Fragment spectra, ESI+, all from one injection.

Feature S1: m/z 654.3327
> 20 %: m/z 581.2444 [C29H43O8P2+ (loss of C4H11N)] / 525.1820 [C25H35O8P2+] / 637.3057
≤ 20 %: m/z 582.2496 / 469.1193 [C21H27O8P2+] / 393.0870 [C15H23O8P2+] / 337.0232 / 526.1836 / 427.7143 / 219.0034 / 257.1990
[M+NH4]+ of C33H50O8P2; best candidate, uncertain: CC(C)(C)c1ccc(OP2(=O)OCC3(CO2)COP(=O)(Oc2ccc(C(C)(C)C)cc2C(C)(C)C)OC3)c(C(C)(C)C)c1. This scan alone may not settle the call. Estimated probability 0.64. Retention time: 36.0 min.
Structure candidates for C33H50O8P2 [M+NH4]+, most likely first: 0.64 CC(C)(C)c1ccc(OP2(=O)OCC3(CO2)COP(=O)(Oc2ccc(C(C)(C)C)cc2C(C)(C)C)OC3)c(C(C)(C)C)c1; 0.36 not listed

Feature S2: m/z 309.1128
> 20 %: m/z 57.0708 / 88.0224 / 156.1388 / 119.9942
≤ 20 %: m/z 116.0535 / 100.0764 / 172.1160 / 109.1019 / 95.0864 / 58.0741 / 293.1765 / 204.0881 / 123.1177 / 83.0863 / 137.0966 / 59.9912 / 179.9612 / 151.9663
Small ions: 100.0764 C5H10NO+, 57.0708 C4H9+. Retention time: 29.0 min.

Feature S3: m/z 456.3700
> 20 %: m/z 456.3705 [C27H54NS2+ (precursor)] / 172.1160 [C9H18NS+] / 116.0535 [C5H10NS+]
≤ 20 %: m/z 206.1038 [C9H20NS2+] / 57.0708 [C4H9+] / 59.9912 [CH2NS+] / 69.0708 [C5H9+] / 83.0863 [C6H11+] / 173.1186 / 204.0883 / 97.1021 / 71.0864 / 111.1175
Tentative composition C27H54NS2+. Estimated probability 0.66. Retention time: 32.3 min.
Structure candidates for C27H53NS2 [M+H]+, most likely first: 0.15 CCCCCCCCC=CCCCCCCCCSC(=S)N(CCCC)CCCC (in silico); 0.85 not listed

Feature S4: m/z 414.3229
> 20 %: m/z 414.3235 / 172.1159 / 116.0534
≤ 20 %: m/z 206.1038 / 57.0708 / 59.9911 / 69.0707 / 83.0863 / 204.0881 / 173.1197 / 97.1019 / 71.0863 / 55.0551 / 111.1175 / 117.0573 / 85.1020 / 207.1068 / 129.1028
Tentative composition C23H44NO5+. This scan alone may not settle the call. Retention time: 33.9 min.

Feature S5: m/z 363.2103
> 20 %: m/z 363.2112 [C20H31N2O2S+ (precursor)] / 172.0762 [C11H10NO+] / 251.0475 / 157.0891 [C11H11N+•] / 128.1440 [C8H18N+]
≤ 20 %: m/z 171.1048 [C12H13N+•] / 89.0605 / 57.0708 [C4H9+] / 71.0864 [C5H11+] / 170.0970 [C12H12N+] / 149.0237 / 85.1021 [C6H13+] / 252.0515 / 173.0802 / 133.0864 / 153.0705 / 174.0920 [C11H12NO+] / 158.0928
Tentatively N,N-dibutyl-5-(dimethylamino)naphthalene-1-sulfonamide, CCCCN(CCCC)S(=O)(=O)c1cccc2c(N(C)C)cccc12 or a related isomer (C20H30N2O2S, [M+H]+). Likely class: Naphthalenes. Estimated probability 0.52. Retention time: 34.2 min.
Structure candidates for C20H30N2O2S [M+H]+, most likely first: 0.30 N,N-dibutyl-5-(dimethylamino)naphthalene-1-sulfonamide, CCCCN(CCCC)S(=O)(=O)c1cccc2c(N(C)C)cccc12; 0.18 5-(dimethylamino)-N-octylnaphthalene-1-sulfonamide, CCCCCCCCNS(=O)(=O)c1cccc2c(N(C)C)cccc12; 0.52 not listed

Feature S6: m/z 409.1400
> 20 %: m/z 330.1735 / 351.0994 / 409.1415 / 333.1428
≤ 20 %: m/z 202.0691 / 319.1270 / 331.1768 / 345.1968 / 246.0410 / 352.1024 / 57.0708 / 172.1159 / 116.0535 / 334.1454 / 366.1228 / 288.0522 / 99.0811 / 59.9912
Ranked ion formulas (unconfirmed): C23H25N2OS2+ (86% of fragment height). Retention time: 35.0 min.

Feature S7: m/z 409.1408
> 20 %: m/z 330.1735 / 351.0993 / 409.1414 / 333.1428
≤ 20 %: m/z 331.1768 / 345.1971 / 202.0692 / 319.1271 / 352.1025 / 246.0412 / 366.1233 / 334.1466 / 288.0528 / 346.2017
Ranked ion formulas (unconfirmed): C23H25N2OS2+ (81% of fragment height). The first would be C23H24N2OS2 as [M+H]+. Under C23H25N2OS2+: peaks explained: 351.0993 C20H19N2S2+, 345.1971 C23H25N2O+, 333.1428 C21H21N2S+, 319.1271 C20H19N2S+, 246.0412 C13H12NS2+, 202.0692 C12H12NS+. Retention time: 34.4 min.

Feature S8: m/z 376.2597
> 20 %: m/z 376.2604 [C21H34N3O3+ (precursor)]
≤ 20 %: m/z 302.1870 [C17H24N3O2+ (loss of C4H10O)] / 293.1862 / 292.2025 [C16H26N3O2+ (loss of C5H8O)] / 209.1292 [C11H17N2O2+] / 57.0707 [C4H9+] / 358.2488 / 236.0745 / 303.1901 / 275.1764 [C16H23N2O2+] / 151.9659 / 223.0670 / 294.1907 / 171.1044 / 210.1132 [C11H16NO3+] / 218.1291 [C12H16N3O+]
Likely CC(C)(C)C(=O)Nc1cc(NC(=O)C(C)(C)C)cc(NC(=O)C(C)(C)C)c1 (C21H33N3O3, [M+H]+). Estimated probability 0.76. Retention time: 29.4 min.
Structure candidates for C21H33N3O3 [M+H]+, most likely first: 0.76 CC(C)(C)C(=O)Nc1cc(NC(=O)C(C)(C)C)cc(NC(=O)C(C)(C)C)c1; 0.24 not listed

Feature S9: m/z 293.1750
> 20 %: m/z 181.0501 [C9H9O4+] / 105.0341 [C7H5O+] / 71.0864 [C5H11+] / 57.0708 [C4H9+] / 91.0550 [C7H7+]
≤ 20 %: m/z 93.0707 [C7H9+] / 149.0238 [C8H5O3+] / 182.0535 / 163.0394 / 106.0377 / 137.0603 / 95.0499 / 203.0948 / 293.1750 [C17H25O4+ (precursor)] / 72.0896 / 174.0920 / 171.1048 / 261.1501
Tentatively 4-O-(2-ethylhexyl) 1-O-methyl benzene-1,4-dicarboxylate, CCCCC(CC)COC(=O)c1ccc(C(=O)OC)cc1 or a related isomer (C17H24O4, [M+H]+). Likely class: Benzene and substituted derivatives. Estimated probability 0.51. Retention time: 36.1 min.
Structure candidates for C17H24O4 [M+H]+, most likely first: 0.25 4-O-(2-ethylhexyl) 1-O-methyl benzene-1,4-dicarboxylate, CCCCC(CC)COC(=O)c1ccc(C(=O)OC)cc1; 0.18 1-O-methyl 4-O-octyl benzene-1,4-dicarboxylate, CCCCCCCCOC(=O)c1ccc(C(=O)OC)cc1; 0.57 not listed

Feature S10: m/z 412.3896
> 20 %: m/z 296.2956 [C19H38NO+] / 341.3535 [C21H45N2O+ (loss of C3H5NO)]
≤ 20 %: m/z 129.1027 [C6H13N2O+] / 297.2987 / 342.3569 / 176.1076 / 331.1770 / 174.1607 / 354.0987 / 86.0972 / 412.3933 [C24H50N3O2+ (precursor)] / 103.1237 / 59.0612
Tentative composition C24H50N3O2+. Estimated probability 0.88. Retention time: 34.7 min.

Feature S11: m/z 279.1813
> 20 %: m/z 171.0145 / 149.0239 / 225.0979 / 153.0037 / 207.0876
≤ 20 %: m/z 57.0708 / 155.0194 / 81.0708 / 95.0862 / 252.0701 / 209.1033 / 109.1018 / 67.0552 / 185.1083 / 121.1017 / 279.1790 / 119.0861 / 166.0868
Small ions: 67.0552 C5H7+, 57.0708 C4H9+. Retention time: 36.5 min.

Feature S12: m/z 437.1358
> 20 %: m/z 203.0769 [C12H13NS+•] / 202.0691 [C12H12NS+]
≤ 20 %: m/z 188.0534 [C11H10NS+] / 235.0669 / 171.1047 / 204.0802 / 148.0760 / 219.0717 / 174.0918 / 186.0917 / 437.1360 [C24H25N2O2S2+ (precursor)] / 160.0760 / 236.0737
Ion C24H25N2O2S2+, likely [M+H]+ of C24H24N2O2S2; structure open. Estimated probability 0.78. Retention time: 35.1 min.
Structure candidates for C24H24N2O2S2 [M+H]+, most likely first: 0.15 CN(C)c1cccc2c(SS(=O)(=O)c3cccc4c(N(C)C)cccc34)cccc12 (in silico); 0.85 not listed

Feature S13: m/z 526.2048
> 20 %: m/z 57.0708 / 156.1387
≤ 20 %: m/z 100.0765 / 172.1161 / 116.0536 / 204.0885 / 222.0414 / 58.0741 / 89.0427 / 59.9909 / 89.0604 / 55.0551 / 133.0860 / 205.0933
Small ions: 100.0765 C5H10NO+, 57.0708 C4H9+. Retention time: 35.1 min.

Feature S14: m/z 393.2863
> 20 %: m/z 376.2605 [C21H34N3O3+ (loss of NH3)] / 149.0236 [C8H5O3+]
≤ 20 %: m/z 57.0707 [C4H9+] / 230.9985 / 377.2636 / 123.0807 [C8H11O+] / 230.0017 / 229.0016 / 71.0863 [C5H11+] / 95.0862 [C7H11+] / 199.0089 / 172.1160 / 269.7944 / 71.0498 / 119.0859 / 159.0536 / 148.0752 / 141.9182
Tentative composition C21H37N4O3+. Another ion of the same compound would help confirm this. Estimated probability 0.77. Retention time: 29.4 min.

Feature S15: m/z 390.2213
> 20 %: m/z 236.0747 [C12H14NO2S+] / 390.2220 [C21H32N3O2S+ (precursor)]
≤ 20 %: m/z 221.0510 [C11H11NO2S+•] / 229.0020 / 203.0947 [C12H13NO2+•] / 171.1048 [C12H13N+•] / 174.0919 [C11H12NO+] / 214.9863 / 172.0760 [C11H10NO+] / 237.0779 / 186.1159 / 149.0239 / 170.0970 [C12H12N+] / 213.0070 / 375.1983 / 160.0759 / 197.0121 / 99.0811
Ion C21H32N3O2S+, likely [M+H]+ of C21H31N3O2S; structure open. Estimated probability 0.78. Retention time: 34.1 min.
Structure candidates for C21H31N3O2S [M+H]+, most likely first: 0.13 CCCCCCCCC=NNS(=O)(=O)c1cccc2c(N(C)C)cccc12 (in silico); 0.87 not listed

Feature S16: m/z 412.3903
> 20 %: m/z 296.2956 [C19H38NO+] / 341.3535 [C21H45N2O+ (loss of C3H5NO)]
≤ 20 %: m/z 129.1027 [C6H13N2O+] / 297.2989 / 342.3567 / 174.1606 / 86.0972 / 103.1237 / 412.3915 [C24H50N3O2+ (precursor)]
Tentative composition C24H50N3O2+. Estimated probability 0.88. Retention time: 34.1 min.

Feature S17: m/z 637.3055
> 20 %: m/z 525.1818 [C25H35O8P2+] / 337.0246 [C11H15O8P2+] / 581.2444 [C29H43O8P2+ (loss of C4H8)] / 393.0872 [C15H23O8P2+] / 469.1190 [C21H27O8P2+] / 57.0708 [C4H9+]
≤ 20 %: m/z 147.1173 [C11H15+] / 239.0474 [C11H12O4P+] / 83.0499 [C5H7O+] / 582.2477 / 526.1851 / 338.0278 / 295.1102 / 413.0562 [C17H19O8P2+] / 394.0911 / 470.1234 / 189.1644 / 91.0549
Tentative composition C33H51O8P2+. Estimated probability 0.58. Retention time: 36.1 min.
Structure candidates for C33H50O8P2 [M+H]+, most likely first: 0.31 CC(C)(C)c1ccc(OP2(=O)OCC3(CO2)COP(=O)(Oc2ccc(C(C)(C)C)cc2C(C)(C)C)OC3)c(C(C)(C)C)c1; 0.69 not listed

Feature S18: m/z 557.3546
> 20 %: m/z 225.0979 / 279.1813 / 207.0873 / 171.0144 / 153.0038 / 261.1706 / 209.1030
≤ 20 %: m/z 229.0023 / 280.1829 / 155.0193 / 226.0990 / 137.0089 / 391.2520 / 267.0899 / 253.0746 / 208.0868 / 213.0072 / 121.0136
The ion at 279.1813 would be the monomer if this is a proton-bound dimer. Ranked ion formulas (unconfirmed): C27H49N4O8+ (95% of fragment height). Retention time: 31.7 min.

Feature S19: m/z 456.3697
> 20 %: m/z 456.3707 [C27H54NS2+ (precursor)] / 172.1160 [C9H18NS+] / 116.0535 [C5H10NS+]
≤ 20 %: m/z 206.1039 [C9H20NS2+] / 57.0708 [C4H9+] / 59.9912 [CH2NS+] / 69.0707 [C5H9+] / 83.0863 [C6H11+] / 204.0885 [C9H18NS2+] / 173.1200 / 71.0864 / 97.1020 / 129.1027 / 207.1064 / 85.1020 / 55.0552 / 95.0864 / 111.1176
Tentative composition C27H54NS2+. Estimated probability 0.66. Retention time: 33.0 min.
Structure candidates for C27H53NS2 [M+H]+, most likely first: 0.15 CCCCCCCCC=CCCCCCCCCSC(=S)N(CCCC)CCCC (in silico); 0.85 not listed

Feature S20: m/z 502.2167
> 20 %: m/z 170.0969 [C12H12N+] / 253.1341 [C16H17N2O+] / 252.1387 / 174.0919 [C11H12NO+] / 171.1047 [C12H13N+•] / 268.1573 / 119.0861 [C9H11+] / 172.1126 [C12H14N+]
≤ 20 %: m/z 234.0597 [C12H12NO2S+] / 267.1498 [C17H19N2O+] / 202.0872 [C12H12NO2+] / 186.0916 [C12H12NO+] / 236.0755 [C12H14NO2S+] / 149.0712 [C8H9N2O+] / 146.0970 [C10H12N+] / 91.0549 [C7H7+] / 254.1364 / 218.0635
Tentative composition C29H32N3O3S+. Estimated probability 0.88. Retention time: 33.5 min.

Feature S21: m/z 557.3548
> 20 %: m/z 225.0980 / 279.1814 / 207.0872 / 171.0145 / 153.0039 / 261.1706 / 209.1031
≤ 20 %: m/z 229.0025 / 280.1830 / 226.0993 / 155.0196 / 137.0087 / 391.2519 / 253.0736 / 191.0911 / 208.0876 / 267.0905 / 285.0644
The ion at 279.1814 would be the monomer if this is a proton-bound dimer. Ranked ion formulas (unconfirmed): C27H49N4O8+ (100% of fragment height). Retention time: 31.3 min.

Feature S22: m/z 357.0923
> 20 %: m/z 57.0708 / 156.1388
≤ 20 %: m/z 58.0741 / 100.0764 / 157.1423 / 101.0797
Small ions: 100.0764 C5H10NO+, 57.0708 C4H9+. Retention time: 35.1 min.

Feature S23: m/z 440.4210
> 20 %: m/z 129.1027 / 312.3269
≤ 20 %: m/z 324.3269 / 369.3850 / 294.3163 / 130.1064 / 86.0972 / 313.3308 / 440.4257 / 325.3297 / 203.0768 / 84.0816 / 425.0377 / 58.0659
Ranked ion formulas (unconfirmed): C26H54N3O2+ (80% of fragment height). The first would be C26H53N3O2 as [M+H]+. Under C26H54N3O2+: assigned ions: 369.3850 C23H49N2O+, 324.3269 C21H42NO+, 312.3269 C20H42NO+, 129.1027 C6H13N2O+. Retention time: 34.8 min.

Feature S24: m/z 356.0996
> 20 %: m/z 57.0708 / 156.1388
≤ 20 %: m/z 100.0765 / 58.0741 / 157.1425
Small ions: 100.0765 C5H10NO+, 57.0708 C4H9+. Ranked ion formulas (unconfirmed): C15H18NO9+ (78% of fragment height). Retention time: 35.0 min.

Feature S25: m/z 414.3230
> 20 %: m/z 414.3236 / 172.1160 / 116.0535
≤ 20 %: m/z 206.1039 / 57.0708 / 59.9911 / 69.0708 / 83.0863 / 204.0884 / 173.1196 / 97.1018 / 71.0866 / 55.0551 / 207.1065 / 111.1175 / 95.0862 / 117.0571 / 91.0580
Small ions: 83.0863 C6H11+, 69.0708 C5H9+, 57.0708 C4H9+. Ranked ion formulas (unconfirmed): C24H48NS2+ (94% of fragment height). Retention time: 33.5 min.

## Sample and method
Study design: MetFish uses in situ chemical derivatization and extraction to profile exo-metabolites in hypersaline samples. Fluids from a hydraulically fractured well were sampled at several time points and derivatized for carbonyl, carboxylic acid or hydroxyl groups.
Run type: blank
Method: hydroxyl derivatization
Dataset: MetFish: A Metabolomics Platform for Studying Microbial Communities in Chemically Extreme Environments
